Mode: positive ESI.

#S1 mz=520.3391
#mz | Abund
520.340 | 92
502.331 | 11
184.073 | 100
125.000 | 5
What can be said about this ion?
C26H51NO7P+; most likely C26H50NO7P as [M+H]+. No structure assigned. Likely class: Glycerophospholipids. Observed at 1.1 min.
Peaks:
- m/z 125.000 C2H6O4P+
- m/z 184.073 C5H15NO4P+
- m/z 502.331 C26H49NO6P+
- m/z 520.340 C26H51NO7P+ precursor

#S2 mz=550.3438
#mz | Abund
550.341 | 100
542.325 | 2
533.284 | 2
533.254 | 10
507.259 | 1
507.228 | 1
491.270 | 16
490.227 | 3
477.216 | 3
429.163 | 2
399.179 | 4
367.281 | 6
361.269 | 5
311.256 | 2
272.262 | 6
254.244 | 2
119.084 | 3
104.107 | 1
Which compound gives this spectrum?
Losses from the precursor: C3H9N to 491.270. Small ions: 104.107 C5H14NO+. Observed at 1.2 min.

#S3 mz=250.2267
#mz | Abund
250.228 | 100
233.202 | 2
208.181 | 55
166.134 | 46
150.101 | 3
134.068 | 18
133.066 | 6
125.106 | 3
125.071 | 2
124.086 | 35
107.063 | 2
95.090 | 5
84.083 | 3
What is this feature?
Best ion formula, uncertain: C15H28N3+. This scan alone may not settle the call. Observed at 1.2 min.
Peaks:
- m/z 124.086 C6H10N3+
- m/z 150.101 C8H12N3+
- m/z 166.134 C9H16N3+
- m/z 208.181 C12H22N3+
- m/z 233.202 C15H25N2+
- m/z 250.228 C15H28N3+ precursor

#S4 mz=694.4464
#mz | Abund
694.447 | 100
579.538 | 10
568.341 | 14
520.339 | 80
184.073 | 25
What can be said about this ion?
Formula candidates: C45H60NO5+, score 0.12. Observed at 1.2 min.

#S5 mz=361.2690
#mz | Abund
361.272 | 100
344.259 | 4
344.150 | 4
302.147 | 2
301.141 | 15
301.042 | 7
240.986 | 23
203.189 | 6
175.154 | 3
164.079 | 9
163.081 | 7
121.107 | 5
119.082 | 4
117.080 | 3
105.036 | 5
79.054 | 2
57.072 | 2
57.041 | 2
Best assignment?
Small ions: 79.054 C6H7+. Observed at 1.3 min.

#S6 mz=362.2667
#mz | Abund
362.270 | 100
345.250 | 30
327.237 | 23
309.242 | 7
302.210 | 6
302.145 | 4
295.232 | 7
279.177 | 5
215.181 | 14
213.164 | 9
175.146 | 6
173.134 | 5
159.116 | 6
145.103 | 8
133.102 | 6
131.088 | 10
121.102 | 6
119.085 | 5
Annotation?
Ion formula C22H36NO3+; adduct and structure open. Observed at 1.5 min.

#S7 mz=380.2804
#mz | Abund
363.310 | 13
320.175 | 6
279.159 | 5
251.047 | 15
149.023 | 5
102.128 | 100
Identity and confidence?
Best ion formula, uncertain: C22H38NO4+. This ion alone may not settle the call. Observed at 1.5 min.
Peaks:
- m/z 102.128 C6H16N+
- m/z 149.023 C8H5O3+
- m/z 279.159 C16H23O4+

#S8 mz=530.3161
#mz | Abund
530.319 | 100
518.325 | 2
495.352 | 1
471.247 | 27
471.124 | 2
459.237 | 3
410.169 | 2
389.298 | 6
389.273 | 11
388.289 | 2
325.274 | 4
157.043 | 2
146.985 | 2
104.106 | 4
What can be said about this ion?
Losses from the precursor: C3H9N to 471.247, C2H8NO4P to 389.298. Small ions: 104.106 C5H14NO+. Observed at 1.5 min.

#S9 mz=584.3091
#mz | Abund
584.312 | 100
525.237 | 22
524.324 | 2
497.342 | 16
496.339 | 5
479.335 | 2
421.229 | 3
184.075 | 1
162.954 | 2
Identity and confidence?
Tentatively the lipid LPC 20:3 (C28H52NO7P, [M+K]+). This ion alone may not settle the call. Observed at 1.5 min.
Peaks:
- m/z 421.229 C22H39KO3P+
- m/z 497.342 C28H50O5P+
- m/z 525.237 C25H43KO7P+
- m/z 584.312 C28H52KNO7P+ precursor

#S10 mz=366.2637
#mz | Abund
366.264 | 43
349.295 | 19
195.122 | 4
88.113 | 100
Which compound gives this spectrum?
Small ions: 88.113 C5H14N+. Formula candidates: C21H36NO4+, score 0.64. Observed at 1.6 min.

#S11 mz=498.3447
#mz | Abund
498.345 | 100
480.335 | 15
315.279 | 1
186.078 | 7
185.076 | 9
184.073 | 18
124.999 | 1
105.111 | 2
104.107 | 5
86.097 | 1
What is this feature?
Best ion formula, uncertain: C24H51NO7P+. What was isolated is the M+2 isotope of that ion. Observed at 1.7 min.

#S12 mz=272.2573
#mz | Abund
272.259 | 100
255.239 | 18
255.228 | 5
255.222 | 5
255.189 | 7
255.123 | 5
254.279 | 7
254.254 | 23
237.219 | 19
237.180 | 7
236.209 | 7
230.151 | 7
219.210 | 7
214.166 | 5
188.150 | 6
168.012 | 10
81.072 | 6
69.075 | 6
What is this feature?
Best ion formula, uncertain: C16H34NO2+. Observed at 1.8 min.

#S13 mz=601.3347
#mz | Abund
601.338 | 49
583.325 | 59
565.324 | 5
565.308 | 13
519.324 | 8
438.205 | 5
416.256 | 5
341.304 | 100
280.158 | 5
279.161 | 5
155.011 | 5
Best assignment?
Probably LPI 18:0, C27H53O12P, as [M+H]+. Observed at 1.8 min.
Peaks:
- m/z 155.011 C3H8O5P+
- m/z 279.161 C16H23O4+
- m/z 341.304 C21H41O3+
- m/z 583.325 C27H52O11P+
- m/z 601.338 C27H54O12P+ precursor

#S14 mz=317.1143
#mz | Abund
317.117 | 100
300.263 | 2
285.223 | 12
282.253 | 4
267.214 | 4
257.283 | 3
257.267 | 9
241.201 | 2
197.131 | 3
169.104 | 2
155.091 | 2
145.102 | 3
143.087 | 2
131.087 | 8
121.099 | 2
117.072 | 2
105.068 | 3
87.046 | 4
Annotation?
Small ions: 145.102 C11H13+, 131.087 C10H11+. Observed at 1.9 min.

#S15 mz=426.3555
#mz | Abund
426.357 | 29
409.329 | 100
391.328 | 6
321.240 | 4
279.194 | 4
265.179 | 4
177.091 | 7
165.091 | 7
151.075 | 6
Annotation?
Losses from the precursor: NH3 to 409.329. Formula candidates: C25H48NO4+, score 0.79. Under C25H48NO4+: fragment formulas: 409.329 C25H45O4+, 177.091 C11H13O2+, 165.091 C10H13O2+, 151.075 C9H11O2+. Observed at 2.1 min.

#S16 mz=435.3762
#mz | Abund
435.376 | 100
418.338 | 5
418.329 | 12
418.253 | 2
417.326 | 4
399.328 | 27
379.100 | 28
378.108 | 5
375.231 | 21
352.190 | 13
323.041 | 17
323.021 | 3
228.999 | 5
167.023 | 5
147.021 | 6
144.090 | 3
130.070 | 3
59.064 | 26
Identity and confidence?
Best ion formula, uncertain: C23H51N2O5+. This ion alone may not settle the call. Observed at 2.1 min.

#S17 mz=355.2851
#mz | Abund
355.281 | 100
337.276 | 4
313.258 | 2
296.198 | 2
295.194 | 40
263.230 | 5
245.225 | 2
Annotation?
Best ion formula, uncertain: C21H39O4+. The call may need more than this one scan. Observed at 2.2 min.

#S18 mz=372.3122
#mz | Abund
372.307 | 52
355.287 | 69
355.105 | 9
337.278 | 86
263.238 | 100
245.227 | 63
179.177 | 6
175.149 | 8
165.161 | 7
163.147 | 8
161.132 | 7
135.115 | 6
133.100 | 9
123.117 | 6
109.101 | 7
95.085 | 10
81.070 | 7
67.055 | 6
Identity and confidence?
Losses from the precursor: NH3 to 355.287, H2O + NH3 to 337.278. Small ions: 123.117 C9H15+, 81.070 C6H9+, 67.055 C5H7+. Observed at 2.3 min.

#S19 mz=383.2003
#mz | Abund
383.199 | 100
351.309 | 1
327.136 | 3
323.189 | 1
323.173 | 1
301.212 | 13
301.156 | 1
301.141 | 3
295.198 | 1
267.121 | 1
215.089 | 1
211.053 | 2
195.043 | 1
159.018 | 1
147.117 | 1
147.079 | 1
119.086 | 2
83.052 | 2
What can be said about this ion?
Losses from the precursor: C4H8 to 327.136. Small ions: 147.117 C11H15+, 119.086 C9H11+. Observed at 2.3 min.

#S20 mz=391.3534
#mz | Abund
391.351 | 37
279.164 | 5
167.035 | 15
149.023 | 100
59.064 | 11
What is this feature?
Ion formula C21H47N2O4+; adduct and structure open. This ion alone may not settle the call. Observed at 2.3 min.

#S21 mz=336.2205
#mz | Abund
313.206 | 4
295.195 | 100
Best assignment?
Formula candidates: C16H34NO4S+, score 0.45. Observed at 2.3 min.

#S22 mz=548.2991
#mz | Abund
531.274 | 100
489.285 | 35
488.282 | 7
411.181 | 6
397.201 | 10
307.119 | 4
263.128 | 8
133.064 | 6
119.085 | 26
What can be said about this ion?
Best ion formula, uncertain: C33H42NO6+. This scan alone may not settle the call. Observed at 2.3 min.
Peaks:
- m/z 119.085 C9H11+
- m/z 133.064 C9H9O+
- m/z 263.128 C15H19O4+
- m/z 307.119 C16H19O6+
- m/z 397.201 C24H29O5+
- m/z 411.181 C24H27O6+
- m/z 488.282 C31H38NO4+
- m/z 531.274 C33H39O6+

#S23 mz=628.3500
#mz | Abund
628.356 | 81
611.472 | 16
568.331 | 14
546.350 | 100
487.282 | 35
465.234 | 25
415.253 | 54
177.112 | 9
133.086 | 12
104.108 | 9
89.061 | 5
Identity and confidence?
Losses from the precursor: C2H4O2 to 568.331. Small ions: 104.108 C5H14NO+. Observed at 2.4 min.

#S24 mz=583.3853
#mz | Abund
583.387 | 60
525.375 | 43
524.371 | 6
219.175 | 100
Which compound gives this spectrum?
Best ion formula, uncertain: C33H51N4O5+. Observed at 2.5 min.
Ranked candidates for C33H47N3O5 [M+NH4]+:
- CC(C)(C)c1cc(Cn2c(=O)[nH]c(=O)n(Cc3cc(C(C)(C)C)c(O)c(C(C)(C)C)c3)c2=O)cc(C(C)(C)C)c1O, p=0.46
- not listed, p=0.54
Peaks:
- m/z 219.175 C15H23O+
- m/z 583.387 C33H51N4O5+ precursor

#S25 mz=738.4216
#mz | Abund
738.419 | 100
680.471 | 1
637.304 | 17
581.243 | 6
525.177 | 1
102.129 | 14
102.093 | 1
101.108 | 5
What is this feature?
Small ions: 102.129 C6H16N+, 101.108 C5H13N2+. Observed at 2.6 min.

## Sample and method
Study design: Untargeted lipidomics compares hepatic lipid profiles of wild type and knockout mice fed a high fat diet for 10 weeks. Each sample pooled liver tissue from three mice of the same group.
Method: QTOF positive mode
Run type: pooled QC
Dataset: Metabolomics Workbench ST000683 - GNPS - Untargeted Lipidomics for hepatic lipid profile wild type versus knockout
